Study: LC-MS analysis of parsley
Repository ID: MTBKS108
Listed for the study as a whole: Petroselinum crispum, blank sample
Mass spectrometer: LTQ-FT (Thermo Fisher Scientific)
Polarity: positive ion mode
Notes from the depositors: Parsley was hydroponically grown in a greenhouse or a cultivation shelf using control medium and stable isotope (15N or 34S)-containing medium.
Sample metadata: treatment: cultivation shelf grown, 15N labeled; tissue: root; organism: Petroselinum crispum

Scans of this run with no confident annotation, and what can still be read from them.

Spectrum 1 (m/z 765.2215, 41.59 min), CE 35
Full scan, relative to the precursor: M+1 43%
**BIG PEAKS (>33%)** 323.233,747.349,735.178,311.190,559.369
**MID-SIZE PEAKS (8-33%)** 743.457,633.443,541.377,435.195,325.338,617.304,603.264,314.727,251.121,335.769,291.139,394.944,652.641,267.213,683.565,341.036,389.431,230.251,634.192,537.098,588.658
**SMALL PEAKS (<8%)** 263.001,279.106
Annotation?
Ion formula probably C33H42NaO19+. This scan alone may not settle the call. Some main peaks are unassigned, so the spectrum may be mixed.

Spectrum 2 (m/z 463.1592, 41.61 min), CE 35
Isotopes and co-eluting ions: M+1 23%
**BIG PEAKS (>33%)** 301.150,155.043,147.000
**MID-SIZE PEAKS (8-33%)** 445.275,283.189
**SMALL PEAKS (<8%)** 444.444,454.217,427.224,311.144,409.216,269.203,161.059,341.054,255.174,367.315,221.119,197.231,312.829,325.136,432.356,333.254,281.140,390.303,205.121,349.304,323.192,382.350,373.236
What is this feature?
Candidate ion formulas, none certain: C17H28N4O9P+ (score 0.12, explains 64%). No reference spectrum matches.

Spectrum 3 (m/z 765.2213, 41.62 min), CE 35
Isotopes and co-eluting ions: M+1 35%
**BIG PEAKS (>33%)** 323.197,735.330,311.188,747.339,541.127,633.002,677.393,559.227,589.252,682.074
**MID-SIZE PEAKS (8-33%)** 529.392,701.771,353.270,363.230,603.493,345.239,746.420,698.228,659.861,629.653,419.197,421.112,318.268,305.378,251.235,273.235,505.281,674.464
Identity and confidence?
Ion formula probably C33H42NaO19+. Some main peaks are unassigned, so the spectrum may be mixed.

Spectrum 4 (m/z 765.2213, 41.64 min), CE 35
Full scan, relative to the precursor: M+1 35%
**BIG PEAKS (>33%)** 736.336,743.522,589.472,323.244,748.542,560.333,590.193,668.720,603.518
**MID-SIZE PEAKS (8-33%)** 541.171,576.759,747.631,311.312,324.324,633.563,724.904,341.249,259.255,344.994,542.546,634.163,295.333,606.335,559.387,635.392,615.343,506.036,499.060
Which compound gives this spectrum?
Ion formula probably C33H42NaO19+. Some main peaks are unassigned, so the spectrum may be mixed.

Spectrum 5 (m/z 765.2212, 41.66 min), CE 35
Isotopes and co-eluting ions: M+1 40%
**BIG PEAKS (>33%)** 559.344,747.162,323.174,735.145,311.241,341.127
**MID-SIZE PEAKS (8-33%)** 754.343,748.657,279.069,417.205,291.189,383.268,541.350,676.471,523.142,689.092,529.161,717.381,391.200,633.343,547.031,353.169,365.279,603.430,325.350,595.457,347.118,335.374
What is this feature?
Ion formula probably C33H42NaO19+. This scan alone may not settle the call. Some main peaks are unassigned, so the spectrum may be mixed.

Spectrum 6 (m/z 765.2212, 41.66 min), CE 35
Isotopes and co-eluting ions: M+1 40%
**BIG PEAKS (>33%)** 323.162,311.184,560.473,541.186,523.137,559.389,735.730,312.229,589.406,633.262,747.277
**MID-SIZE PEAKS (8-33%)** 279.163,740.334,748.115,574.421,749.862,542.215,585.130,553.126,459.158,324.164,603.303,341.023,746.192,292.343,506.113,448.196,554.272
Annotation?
Ion formula probably C33H42NaO19+. This scan alone may not settle the call. Some main peaks are unassigned, so the spectrum may be mixed.

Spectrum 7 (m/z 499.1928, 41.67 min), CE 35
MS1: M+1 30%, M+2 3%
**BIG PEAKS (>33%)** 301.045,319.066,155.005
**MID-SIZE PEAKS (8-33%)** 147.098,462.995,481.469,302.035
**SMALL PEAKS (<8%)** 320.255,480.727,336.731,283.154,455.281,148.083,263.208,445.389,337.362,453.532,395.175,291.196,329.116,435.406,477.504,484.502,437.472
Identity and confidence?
No confident formula. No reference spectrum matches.

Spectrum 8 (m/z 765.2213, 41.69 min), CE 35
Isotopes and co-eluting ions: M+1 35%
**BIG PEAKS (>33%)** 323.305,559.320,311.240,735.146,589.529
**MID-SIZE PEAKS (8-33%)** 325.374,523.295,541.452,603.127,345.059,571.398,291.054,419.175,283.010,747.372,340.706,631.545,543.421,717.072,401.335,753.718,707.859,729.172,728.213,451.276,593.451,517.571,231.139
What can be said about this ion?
Ion formula probably C33H42NaO19+. This scan alone may not settle the call. Some main peaks are unassigned, so the spectrum may be mixed.

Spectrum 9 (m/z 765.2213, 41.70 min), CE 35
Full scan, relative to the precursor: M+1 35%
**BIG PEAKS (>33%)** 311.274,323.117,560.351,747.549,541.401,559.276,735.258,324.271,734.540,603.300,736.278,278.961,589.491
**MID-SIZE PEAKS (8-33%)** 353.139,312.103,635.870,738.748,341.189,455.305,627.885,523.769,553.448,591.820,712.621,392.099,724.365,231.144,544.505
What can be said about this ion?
Ion formula probably C33H42NaO19+. Some main peaks are unassigned, so the spectrum may be mixed.

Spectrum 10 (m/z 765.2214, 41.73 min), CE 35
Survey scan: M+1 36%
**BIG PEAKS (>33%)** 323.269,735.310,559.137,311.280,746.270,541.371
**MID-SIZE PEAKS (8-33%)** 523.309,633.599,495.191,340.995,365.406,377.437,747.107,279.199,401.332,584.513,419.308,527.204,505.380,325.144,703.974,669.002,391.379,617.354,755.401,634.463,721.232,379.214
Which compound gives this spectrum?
Ion formula probably C33H42NaO19+. This scan alone may not settle the call. Some main peaks are unassigned, so the spectrum may be mixed.

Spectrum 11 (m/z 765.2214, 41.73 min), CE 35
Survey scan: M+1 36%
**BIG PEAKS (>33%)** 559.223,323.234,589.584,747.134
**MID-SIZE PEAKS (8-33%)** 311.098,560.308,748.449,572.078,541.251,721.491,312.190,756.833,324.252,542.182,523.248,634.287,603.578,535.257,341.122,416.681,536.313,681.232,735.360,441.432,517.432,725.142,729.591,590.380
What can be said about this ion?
Ion formula probably C33H42NaO19+. This scan alone may not settle the call.

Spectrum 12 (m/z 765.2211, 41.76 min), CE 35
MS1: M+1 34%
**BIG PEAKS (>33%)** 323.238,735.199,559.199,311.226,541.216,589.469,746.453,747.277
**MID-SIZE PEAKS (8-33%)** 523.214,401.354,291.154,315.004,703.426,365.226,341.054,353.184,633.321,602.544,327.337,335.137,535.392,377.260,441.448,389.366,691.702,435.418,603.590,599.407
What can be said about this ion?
Ion formula probably C33H42NaO19+. This scan alone may not settle the call.

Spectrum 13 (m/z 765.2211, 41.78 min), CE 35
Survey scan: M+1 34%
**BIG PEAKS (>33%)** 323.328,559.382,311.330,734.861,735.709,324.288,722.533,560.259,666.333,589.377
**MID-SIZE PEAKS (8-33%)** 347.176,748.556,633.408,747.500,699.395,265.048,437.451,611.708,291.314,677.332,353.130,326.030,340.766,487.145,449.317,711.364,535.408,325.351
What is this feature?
Ion formula probably C33H42NaO19+. This scan alone may not settle the call. Some main peaks are unassigned, so the spectrum may be mixed.

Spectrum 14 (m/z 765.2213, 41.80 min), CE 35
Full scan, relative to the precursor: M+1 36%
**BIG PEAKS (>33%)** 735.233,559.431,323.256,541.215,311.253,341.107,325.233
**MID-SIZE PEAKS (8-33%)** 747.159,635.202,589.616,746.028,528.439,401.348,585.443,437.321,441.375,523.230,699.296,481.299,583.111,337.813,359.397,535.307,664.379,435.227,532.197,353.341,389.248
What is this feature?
Ion formula probably C33H42NaO19+. This scan alone may not settle the call. Some main peaks are unassigned, so the spectrum may be mixed.

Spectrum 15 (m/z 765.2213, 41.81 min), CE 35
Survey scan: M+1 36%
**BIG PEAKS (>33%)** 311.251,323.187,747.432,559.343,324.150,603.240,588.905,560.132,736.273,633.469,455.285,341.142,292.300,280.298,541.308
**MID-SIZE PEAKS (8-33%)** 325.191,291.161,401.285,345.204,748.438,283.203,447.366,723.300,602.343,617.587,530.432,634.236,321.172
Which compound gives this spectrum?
Ion formula probably C33H42NaO19+. This scan alone may not settle the call. Some main peaks are unassigned, so the spectrum may be mixed.
